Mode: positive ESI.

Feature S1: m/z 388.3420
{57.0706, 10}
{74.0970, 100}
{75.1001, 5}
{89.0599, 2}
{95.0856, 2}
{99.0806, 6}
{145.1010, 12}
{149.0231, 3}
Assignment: Best ion formula, uncertain: C22H46NO4+. Observed at 454 s.
Fragment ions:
- m/z 145.1010 C11H13+
- m/z 99.0806 C6H11O+
- m/z 74.0970 C4H12N+
- m/z 57.0706 C4H9+

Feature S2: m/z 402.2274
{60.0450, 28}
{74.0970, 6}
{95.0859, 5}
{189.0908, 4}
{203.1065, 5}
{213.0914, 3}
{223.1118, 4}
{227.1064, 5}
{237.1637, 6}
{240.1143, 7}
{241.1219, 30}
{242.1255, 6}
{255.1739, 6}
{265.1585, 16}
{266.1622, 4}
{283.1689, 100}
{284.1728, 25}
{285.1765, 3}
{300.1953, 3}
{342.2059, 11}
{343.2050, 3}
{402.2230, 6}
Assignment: C23H32NO5+; most likely C23H31NO5 as [M+H]+. No structure assigned. Observed at 454 s.
Fragment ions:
- m/z 342.2059 C21H28NO3+ (C2H4O2 lost)
- m/z 283.1689 C19H23O2+
- m/z 265.1585 C19H21O+
- m/z 255.1739 C18H23O+
- m/z 241.1219 C16H17O2+
- m/z 237.1637 C18H21+
- m/z 227.1064 C15H15O2+
- m/z 203.1065 C13H15O2+
- m/z 95.0859 C7H11+
- m/z 74.0970 C4H12N+
- m/z 60.0450 C2H6NO+

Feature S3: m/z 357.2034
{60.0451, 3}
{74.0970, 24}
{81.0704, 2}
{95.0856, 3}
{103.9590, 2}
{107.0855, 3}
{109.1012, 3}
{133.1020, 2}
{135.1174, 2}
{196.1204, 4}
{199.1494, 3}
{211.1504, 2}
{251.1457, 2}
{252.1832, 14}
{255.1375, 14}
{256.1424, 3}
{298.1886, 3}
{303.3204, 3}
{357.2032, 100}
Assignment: The ion is C20H30NaO4+. A better scan would help confirm this. Observed at 464 s.

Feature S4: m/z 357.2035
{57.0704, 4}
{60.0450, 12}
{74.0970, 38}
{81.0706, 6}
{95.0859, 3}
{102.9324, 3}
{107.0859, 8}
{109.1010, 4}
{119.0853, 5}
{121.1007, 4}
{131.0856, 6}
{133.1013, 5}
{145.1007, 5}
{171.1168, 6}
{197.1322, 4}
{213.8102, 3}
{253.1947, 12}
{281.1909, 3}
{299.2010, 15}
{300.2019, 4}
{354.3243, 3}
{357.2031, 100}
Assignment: C20H30NaO4+; most likely C20H30O4 as [M+Na]+. No structure assigned. A better scan would help confirm this. Observed at 443 s.
Fragment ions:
- m/z 357.2031 C20H30NaO4+ (precursor)
- m/z 299.2010 C20H27O2+ (H3NaO2 lost)
- m/z 281.1909 C20H25O+ (H5NaO3 lost)
- m/z 253.1947 C19H25+
- m/z 197.1322 C15H17+
- m/z 171.1168 C13H15+
- m/z 145.1007 C11H13+
- m/z 131.0856 C10H11+
- m/z 119.0853 C9H11+
- m/z 109.1010 C8H13+
- m/z 107.0859 C8H11+
- m/z 95.0859 C7H11+
- m/z 81.0706 C6H9+
- m/z 57.0704 C4H9+

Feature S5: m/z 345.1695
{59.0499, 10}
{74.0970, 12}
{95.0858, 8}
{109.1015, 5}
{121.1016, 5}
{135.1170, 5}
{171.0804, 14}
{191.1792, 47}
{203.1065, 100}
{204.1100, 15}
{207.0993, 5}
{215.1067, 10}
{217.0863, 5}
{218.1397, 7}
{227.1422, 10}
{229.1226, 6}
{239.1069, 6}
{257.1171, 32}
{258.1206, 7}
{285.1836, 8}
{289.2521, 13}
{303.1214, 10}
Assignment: C20H25O5+; most likely C20H24O5 as [M+H]+. No structure assigned. Observed at 444 s.
Fragment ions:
- m/z 257.1171 C16H17O3+ (C4H8O2 lost)
- m/z 239.1069 C16H15O2+
- m/z 229.1226 C15H17O2+
- m/z 217.0863 C13H13O3+
- m/z 215.1067 C14H15O2+
- m/z 203.1065 C13H15O2+
- m/z 171.0804 C12H11O+
- m/z 109.1015 C8H13+
- m/z 95.0858 C7H11+
- m/z 59.0499 C3H7O+

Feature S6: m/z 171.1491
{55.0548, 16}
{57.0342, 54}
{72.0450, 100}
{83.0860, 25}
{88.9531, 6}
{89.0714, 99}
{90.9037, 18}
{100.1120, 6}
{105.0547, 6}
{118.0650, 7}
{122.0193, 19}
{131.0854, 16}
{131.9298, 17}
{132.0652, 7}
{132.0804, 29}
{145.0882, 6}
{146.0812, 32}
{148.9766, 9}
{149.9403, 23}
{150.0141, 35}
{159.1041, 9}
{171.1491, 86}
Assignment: C9H19N2O+; most likely C9H18N2O as [M+H]+. No structure assigned. Observed at 467 s.
Fragment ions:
- m/z 171.1491 C9H19N2O+ (precursor)
- m/z 100.1120 C6H14N+ (C3H5NO lost)
- m/z 89.0714 C3H9N2O+ (C6H10 lost)
- m/z 83.0860 C6H11+ (C3H8N2O lost)
- m/z 72.0450 C3H6NO+ (C6H13N lost)
- m/z 57.0342 C3H5O+
- m/z 55.0548 C4H7+

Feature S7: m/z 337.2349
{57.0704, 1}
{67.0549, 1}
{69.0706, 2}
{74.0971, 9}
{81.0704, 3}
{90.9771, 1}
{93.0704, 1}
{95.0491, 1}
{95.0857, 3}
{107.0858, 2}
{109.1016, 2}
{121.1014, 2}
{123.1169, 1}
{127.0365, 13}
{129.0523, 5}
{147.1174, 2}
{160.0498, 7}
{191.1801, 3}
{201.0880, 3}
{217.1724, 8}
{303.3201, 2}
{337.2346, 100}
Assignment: Best ion formula, uncertain: C18H34NaO4+. Observed at 448 s.
Fragment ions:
- m/z 337.2346 C18H34NaO4+ (precursor)
- m/z 191.1801 C14H23+
- m/z 147.1174 C11H15+
- m/z 129.0523 C4H10NaO3+
- m/z 127.0365 C4H8NaO3+
- m/z 123.1169 C9H15+
- m/z 109.1016 C8H13+
- m/z 107.0858 C8H11+
- m/z 95.0857 C7H11+
- m/z 95.0491 C6H7O+
- m/z 93.0704 C7H9+
- m/z 81.0704 C6H9+
- m/z 69.0706 C5H9+
- m/z 67.0549 C5H7+
- m/z 57.0704 C4H9+

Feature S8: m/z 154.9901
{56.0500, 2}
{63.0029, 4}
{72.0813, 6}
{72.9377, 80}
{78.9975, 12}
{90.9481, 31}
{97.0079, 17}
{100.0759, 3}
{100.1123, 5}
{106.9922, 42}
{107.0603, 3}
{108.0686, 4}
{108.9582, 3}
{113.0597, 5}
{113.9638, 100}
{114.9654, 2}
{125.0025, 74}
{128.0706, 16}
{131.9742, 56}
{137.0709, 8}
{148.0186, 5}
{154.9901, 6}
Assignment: Reads as iron adduct ion (FeC4H7N2O+). Observed at 476 s.

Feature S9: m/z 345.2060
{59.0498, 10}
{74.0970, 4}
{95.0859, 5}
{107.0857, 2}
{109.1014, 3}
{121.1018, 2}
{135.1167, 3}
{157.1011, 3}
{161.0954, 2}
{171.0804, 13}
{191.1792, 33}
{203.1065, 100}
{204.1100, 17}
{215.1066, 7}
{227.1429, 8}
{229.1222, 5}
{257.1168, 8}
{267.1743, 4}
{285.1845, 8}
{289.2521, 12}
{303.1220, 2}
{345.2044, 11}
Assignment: C21H29O4+; most likely C21H28O4 as [M+H]+. No structure assigned. Observed at 444 s.
Fragment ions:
- m/z 345.2044 C21H29O4+ (precursor)
- m/z 285.1845 C19H25O2+ (C2H4O2 lost)
- m/z 257.1168 C16H17O3+ (C5H12O lost)
- m/z 229.1222 C15H17O2+
- m/z 227.1429 C16H19O+
- m/z 215.1066 C14H15O2+
- m/z 203.1065 C13H15O2+
- m/z 191.1792 C14H23+
- m/z 171.0804 C12H11O+
- m/z 95.0859 C7H11+
- m/z 59.0498 C3H7O+
Candidates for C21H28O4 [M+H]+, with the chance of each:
- 0.38 Methyl 15-hydroxy-7-oxodehydroabietate, COC(=O)C1(C)CCCC2(C)c3ccc(C(C)(C)O)cc3C(=O)CC12
- 0.27 COC(=O)C1(C)CCCC2(C)c3cc(OC)c(C(C)=O)cc3CCC12
- 0.05 COC(=O)C1(C)CCCC2(C)c3cc(O)c(C(C)C)cc3C(=O)CC12
- 0.30 not listed

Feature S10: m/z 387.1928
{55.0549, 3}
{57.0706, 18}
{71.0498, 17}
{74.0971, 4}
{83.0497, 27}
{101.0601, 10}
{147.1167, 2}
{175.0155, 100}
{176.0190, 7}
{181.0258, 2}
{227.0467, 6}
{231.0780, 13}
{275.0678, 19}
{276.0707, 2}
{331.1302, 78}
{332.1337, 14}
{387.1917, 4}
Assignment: Best ion formula, uncertain: C21H27N2O5+. Observed at 459 s.

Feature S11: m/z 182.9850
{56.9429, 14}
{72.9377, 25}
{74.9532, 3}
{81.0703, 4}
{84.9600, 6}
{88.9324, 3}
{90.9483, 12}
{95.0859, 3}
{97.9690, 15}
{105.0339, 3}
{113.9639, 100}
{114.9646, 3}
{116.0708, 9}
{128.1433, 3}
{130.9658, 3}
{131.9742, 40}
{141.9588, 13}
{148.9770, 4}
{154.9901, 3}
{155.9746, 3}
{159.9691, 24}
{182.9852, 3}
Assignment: Likely inorganic or metal-containing ion. Observed at 476 s.

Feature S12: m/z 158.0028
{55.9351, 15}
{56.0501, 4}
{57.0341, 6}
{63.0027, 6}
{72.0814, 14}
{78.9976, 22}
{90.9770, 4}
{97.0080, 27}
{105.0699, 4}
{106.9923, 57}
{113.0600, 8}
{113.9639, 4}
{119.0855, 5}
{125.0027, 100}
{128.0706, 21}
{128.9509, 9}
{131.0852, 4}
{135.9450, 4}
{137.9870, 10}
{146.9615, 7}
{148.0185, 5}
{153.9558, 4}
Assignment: Unknown. Observed at 469 s.

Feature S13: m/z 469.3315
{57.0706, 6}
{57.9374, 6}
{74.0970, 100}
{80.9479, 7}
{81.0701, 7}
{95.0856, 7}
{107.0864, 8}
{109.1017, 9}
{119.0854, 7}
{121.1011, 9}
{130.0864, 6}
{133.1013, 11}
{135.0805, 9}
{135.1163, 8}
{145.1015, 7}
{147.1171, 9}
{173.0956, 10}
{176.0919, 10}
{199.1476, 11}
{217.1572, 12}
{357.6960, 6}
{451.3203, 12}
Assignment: The ion is C30H45O4+. A better scan would help confirm this. Much of the strong signal is not assigned to this ion. Observed at 447 s.

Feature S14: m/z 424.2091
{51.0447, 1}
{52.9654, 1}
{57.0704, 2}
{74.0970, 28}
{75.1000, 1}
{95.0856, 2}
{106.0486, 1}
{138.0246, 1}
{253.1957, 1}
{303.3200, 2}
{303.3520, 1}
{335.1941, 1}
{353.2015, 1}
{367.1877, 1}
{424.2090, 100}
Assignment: C23H31NNaO5+; most likely C23H31NO5 as [M+Na]+. No structure assigned. This ion alone may not settle the call. Observed at 456 s.
Fragment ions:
- m/z 424.2090 C23H31NNaO5+ (precursor)
- m/z 367.1877 C21H28NaO4+ (C2H3NO lost)
- m/z 253.1957 C19H25+
- m/z 95.0856 C7H11+
- m/z 74.0970 C4H12N+
- m/z 57.0704 C4H9+

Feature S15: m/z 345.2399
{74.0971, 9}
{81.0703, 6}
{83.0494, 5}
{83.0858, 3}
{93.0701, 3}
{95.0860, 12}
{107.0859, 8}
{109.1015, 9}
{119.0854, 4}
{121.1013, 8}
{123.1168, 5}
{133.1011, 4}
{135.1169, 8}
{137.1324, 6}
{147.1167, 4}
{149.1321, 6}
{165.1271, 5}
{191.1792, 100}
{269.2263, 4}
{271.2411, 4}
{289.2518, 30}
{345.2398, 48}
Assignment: C20H34NaO3+; most likely C20H34O3 as [M+Na]+. No structure assigned. Observed at 471 s.
Fragment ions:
- m/z 345.2398 C20H34NaO3+ (precursor)
- m/z 269.2263 C20H29+ (H5NaO3 lost)
- m/z 191.1792 C14H23+
- m/z 165.1271 C11H17O+
- m/z 149.1321 C11H17+
- m/z 147.1167 C11H15+
- m/z 137.1324 C10H17+
- m/z 123.1168 C9H15+
- m/z 109.1015 C8H13+
- m/z 107.0859 C8H11+
- m/z 95.0860 C7H11+
- m/z 83.0494 C5H7O+
- m/z 81.0703 C6H9+

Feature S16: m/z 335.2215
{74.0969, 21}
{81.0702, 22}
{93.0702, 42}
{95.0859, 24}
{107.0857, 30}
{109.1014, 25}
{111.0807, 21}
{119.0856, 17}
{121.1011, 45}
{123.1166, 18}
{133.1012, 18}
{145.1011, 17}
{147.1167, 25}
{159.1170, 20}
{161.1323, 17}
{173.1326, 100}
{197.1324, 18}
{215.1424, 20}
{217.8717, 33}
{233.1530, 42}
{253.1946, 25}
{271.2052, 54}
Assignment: C20H31O4+; most likely C20H30O4 as [M+H]+. No structure assigned. Observed at 462 s.
Fragment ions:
- m/z 271.2052 C19H27O+ (CH2O2 + H2O lost)
- m/z 253.1946 C19H25+ (CH6O4 lost)
- m/z 233.1530 C15H21O2+
- m/z 215.1424 C15H19O+
- m/z 173.1326 C13H17+
- m/z 161.1323 C12H17+
- m/z 159.1170 C12H15+
- m/z 147.1167 C11H15+
- m/z 145.1011 C11H13+
- m/z 123.1166 C9H15+
- m/z 119.0856 C9H11+
- m/z 111.0807 C7H11O+
- m/z 109.1014 C8H13+
- m/z 107.0857 C8H11+
- m/z 95.0859 C7H11+
- m/z 93.0702 C7H9+
- m/z 81.0702 C6H9+
Candidates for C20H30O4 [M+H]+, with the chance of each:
- 0.12 C=CC1(C)CC(O)C2(CCC3C(C)(C(=O)O)CCCC3(C)C2=O)C1
- 0.06 CC1(C(=O)O)CCCC2(C)C3CCC4CC3(CCC12)CC4C(=O)O
- 0.05 CC(C)C1=CC23CCC4C(C)(C(=O)O)CCCC4(C)C2CC1OO3
- 0.04 CC1C(=O)C23CCC4C(C)(C(=O)O)CCCC4(C)C2(O)CCC1C3
- 0.03 Agathic acid, C=C1CCC2C(C)(C(=O)O)CCCC2(C)C1CCC(C)=CC(=O)O
- 0.70 not listed

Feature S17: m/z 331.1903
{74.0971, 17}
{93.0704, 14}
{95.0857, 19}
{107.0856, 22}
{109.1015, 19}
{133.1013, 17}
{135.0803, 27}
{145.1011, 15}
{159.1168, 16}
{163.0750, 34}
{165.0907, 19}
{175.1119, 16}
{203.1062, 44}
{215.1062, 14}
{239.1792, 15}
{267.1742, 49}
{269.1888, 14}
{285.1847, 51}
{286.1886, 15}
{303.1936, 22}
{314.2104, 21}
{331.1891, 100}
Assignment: C20H27O4+; most likely C20H26O4 as [M+H]+. No structure assigned. Observed at 437 s.
Fragment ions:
- m/z 331.1891 C20H27O4+ (precursor)
- m/z 285.1847 C19H25O2+ (CH2O2 lost)
- m/z 267.1742 C19H23O+ (CH2O2 + H2O lost)
- m/z 239.1792 C18H23+ (C2H4O4 lost)
- m/z 215.1062 C14H15O2+
- m/z 203.1062 C13H15O2+
- m/z 175.1119 C12H15O+
- m/z 165.0907 C10H13O2+
- m/z 163.0750 C10H11O2+
- m/z 159.1168 C12H15+
- m/z 145.1011 C11H13+
- m/z 135.0803 C9H11O+
- m/z 109.1015 C8H13+
- m/z 107.0856 C8H11+
- m/z 95.0857 C7H11+
- m/z 93.0704 C7H9+

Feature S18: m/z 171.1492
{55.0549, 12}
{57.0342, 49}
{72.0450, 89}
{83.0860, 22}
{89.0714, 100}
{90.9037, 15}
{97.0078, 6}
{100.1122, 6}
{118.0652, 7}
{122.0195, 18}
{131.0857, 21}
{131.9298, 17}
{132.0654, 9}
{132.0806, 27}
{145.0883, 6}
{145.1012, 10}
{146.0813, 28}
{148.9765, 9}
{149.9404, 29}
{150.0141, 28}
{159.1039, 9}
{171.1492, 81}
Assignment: C9H19N2O+; most likely C9H18N2O as [M+H]+. No structure assigned. Observed at 444 s.
Fragment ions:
- m/z 171.1492 C9H19N2O+ (precursor)
- m/z 100.1122 C6H14N+ (C3H5NO lost)
- m/z 89.0714 C3H9N2O+ (C6H10 lost)
- m/z 83.0860 C6H11+ (C3H8N2O lost)
- m/z 72.0450 C3H6NO+ (C6H13N lost)
- m/z 57.0342 C3H5O+
- m/z 55.0549 C4H7+

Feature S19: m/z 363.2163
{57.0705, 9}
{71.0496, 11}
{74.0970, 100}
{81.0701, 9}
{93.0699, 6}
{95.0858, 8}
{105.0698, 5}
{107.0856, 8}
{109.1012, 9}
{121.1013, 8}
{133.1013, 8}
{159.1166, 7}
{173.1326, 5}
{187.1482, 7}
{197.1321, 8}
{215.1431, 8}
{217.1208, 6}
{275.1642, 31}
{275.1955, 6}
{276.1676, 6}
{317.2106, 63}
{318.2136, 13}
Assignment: C21H31O5+; most likely C21H30O5 as [M+H]+. No structure assigned. Observed at 465 s.

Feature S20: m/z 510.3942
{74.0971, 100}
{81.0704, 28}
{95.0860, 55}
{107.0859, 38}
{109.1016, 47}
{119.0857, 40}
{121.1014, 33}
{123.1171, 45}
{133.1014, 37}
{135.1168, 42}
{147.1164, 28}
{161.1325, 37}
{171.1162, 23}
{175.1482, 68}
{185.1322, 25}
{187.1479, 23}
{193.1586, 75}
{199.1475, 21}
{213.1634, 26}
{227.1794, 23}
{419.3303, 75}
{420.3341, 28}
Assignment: Best ion formula, uncertain: C33H52NO3+. This ion alone may not settle the call. Observed at 463 s.
Fragment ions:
- m/z 419.3303 C30H43O+ (C3H9NO2 lost)
- m/z 227.1794 C17H23+
- m/z 213.1634 C16H21+
- m/z 199.1475 C15H19+
- m/z 193.1586 C13H21O+
- m/z 187.1479 C14H19+
- m/z 185.1322 C14H17+
- m/z 175.1482 C13H19+
- m/z 171.1162 C13H15+
- m/z 161.1325 C12H17+
- m/z 147.1164 C11H15+
- m/z 123.1171 C9H15+
- m/z 119.0857 C9H11+
- m/z 109.1016 C8H13+
- m/z 107.0859 C8H11+
- m/z 95.0860 C7H11+
- m/z 81.0704 C6H9+
- m/z 74.0971 C4H12N+

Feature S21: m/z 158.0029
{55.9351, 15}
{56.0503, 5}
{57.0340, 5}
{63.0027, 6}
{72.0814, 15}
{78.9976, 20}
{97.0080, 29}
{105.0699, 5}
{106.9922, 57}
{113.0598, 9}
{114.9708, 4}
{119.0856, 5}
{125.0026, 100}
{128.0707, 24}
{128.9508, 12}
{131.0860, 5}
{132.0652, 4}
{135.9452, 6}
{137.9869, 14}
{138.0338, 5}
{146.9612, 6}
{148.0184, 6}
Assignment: No confident match or formula. Observed at 443 s.

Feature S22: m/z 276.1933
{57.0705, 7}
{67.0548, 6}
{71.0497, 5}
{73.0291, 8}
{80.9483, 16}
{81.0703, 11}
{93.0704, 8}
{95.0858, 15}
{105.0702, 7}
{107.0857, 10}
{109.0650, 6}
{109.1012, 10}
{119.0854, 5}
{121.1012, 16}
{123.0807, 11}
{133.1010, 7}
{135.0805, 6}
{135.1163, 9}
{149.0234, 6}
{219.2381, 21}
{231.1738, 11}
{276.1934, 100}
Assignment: The ion is C15H27NNaO2+. This ion alone may not settle the call. Observed at 437 s.
Fragment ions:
- m/z 276.1934 C15H27NNaO2+ (precursor)
- m/z 135.0805 C9H11O+
- m/z 123.0807 C8H11O+
- m/z 119.0854 C9H11+
- m/z 109.1012 C8H13+
- m/z 109.0650 C7H9O+
- m/z 107.0857 C8H11+
- m/z 105.0702 C8H9+
- m/z 95.0858 C7H11+
- m/z 93.0704 C7H9+
- m/z 81.0703 C6H9+
- m/z 73.0291 C3H5O2+
- m/z 71.0497 C4H7O+
- m/z 67.0548 C5H7+
- m/z 57.0705 C4H9+

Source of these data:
Source given for the study: environmental samples
Instrument: Q Exactive HF
Study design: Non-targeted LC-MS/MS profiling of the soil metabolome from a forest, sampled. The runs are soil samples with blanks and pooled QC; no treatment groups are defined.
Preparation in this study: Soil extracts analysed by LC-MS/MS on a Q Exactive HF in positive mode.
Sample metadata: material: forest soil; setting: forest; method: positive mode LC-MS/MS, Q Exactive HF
Project: Tuebingen Forest Soil Meta-Metabolome
